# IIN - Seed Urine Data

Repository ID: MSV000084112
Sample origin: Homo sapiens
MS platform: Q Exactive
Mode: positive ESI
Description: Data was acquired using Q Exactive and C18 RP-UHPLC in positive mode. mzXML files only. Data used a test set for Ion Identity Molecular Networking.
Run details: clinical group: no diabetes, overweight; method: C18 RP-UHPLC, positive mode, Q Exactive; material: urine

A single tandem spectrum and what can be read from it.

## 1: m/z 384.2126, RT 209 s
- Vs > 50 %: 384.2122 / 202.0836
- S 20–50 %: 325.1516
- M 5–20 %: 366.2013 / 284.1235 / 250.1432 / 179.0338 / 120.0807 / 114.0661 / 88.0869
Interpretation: Tentative composition C18H30N3O6+.
Peak formulas, by exact mass: 88.0869: C3H10N3+; 114.0661: C4H8N3O+; 120.0807: C8H10N+; 179.0338: C9H7O4+; 250.1432: C14H20NO3+; 284.1235: C12H18N3O5+; 325.1516: C16H23NO6+•; 366.2013: C18H28N3O5+ (loss of H2O); 384.2122: C18H30N3O6+ (precursor)
